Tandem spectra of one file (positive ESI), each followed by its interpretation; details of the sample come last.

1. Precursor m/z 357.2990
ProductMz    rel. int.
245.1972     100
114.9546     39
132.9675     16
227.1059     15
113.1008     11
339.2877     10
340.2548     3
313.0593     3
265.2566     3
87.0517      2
The ion is C21H41O4+. This scan alone may not settle the call. Some main peaks are unassigned, so the spectrum may be mixed. RT = 1.3 min

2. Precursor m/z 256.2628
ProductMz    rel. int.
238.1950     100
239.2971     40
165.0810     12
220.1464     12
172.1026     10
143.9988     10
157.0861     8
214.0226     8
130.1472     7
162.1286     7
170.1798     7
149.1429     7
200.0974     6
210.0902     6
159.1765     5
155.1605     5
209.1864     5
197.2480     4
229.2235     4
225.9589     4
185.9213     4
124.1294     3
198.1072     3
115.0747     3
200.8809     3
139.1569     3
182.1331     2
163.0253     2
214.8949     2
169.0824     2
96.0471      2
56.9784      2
Tentative composition C16H34NO+. This scan alone may not settle the call. RT = 1.2 min

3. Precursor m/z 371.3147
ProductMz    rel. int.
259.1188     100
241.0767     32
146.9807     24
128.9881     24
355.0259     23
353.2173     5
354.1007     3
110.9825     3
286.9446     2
Tentative composition C22H43O4+. This scan alone may not settle the call. Some main peaks are unassigned, so the spectrum may be mixed. RT = 1.5 min

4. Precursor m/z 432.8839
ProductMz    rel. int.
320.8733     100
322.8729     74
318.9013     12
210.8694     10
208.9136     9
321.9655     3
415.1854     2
Reads as inorganic or metal-containing ion. This scan alone may not settle the call. (p = 0.78). RT = 1.2 min

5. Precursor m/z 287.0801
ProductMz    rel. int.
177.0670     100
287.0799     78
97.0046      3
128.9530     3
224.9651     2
Tentative composition C9H21O6P2+. (p = 0.67). RT = 1.4 min.
Ranked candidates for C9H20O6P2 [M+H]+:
- CCC1(COP(C)(=O)OC)COP(C)(=O)OC1, p=29%
- something else, p=71%
Annotated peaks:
- 177.0670: C7H14O3P+ loss of C2H7O3P
- 287.0799: C9H21O6P2+ (precursor)

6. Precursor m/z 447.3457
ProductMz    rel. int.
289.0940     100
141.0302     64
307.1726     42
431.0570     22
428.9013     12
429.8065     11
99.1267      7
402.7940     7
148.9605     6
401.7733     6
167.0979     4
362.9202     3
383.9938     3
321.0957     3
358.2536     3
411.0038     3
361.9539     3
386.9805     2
Tentative composition C28H47O4+. This scan alone may not settle the call. Some main peaks are unassigned, so the spectrum may be mixed. RT = 1.3 min

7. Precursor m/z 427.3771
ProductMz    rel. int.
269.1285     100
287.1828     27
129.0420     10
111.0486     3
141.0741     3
The ion is C26H51O4+. This scan alone may not settle the call. Some main peaks are unassigned, so the spectrum may be mixed. RT = 1.3 min

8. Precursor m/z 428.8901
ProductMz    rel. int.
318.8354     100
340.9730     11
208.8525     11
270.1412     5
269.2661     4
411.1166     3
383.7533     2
Reads as inorganic or metal-containing ion. (p = 0.80). RT = 1.4 min

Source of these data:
Source: Mus musculus
Acquired on: LTQ Orbitrap Velos
Method: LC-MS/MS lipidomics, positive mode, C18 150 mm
Extract: MPLEx chloroform/methanol, lipid phase
Treatment: wild-type West Nile virus
Strain: C57BL/6J
Material: brain cortex
Time: 2 days
Dataset: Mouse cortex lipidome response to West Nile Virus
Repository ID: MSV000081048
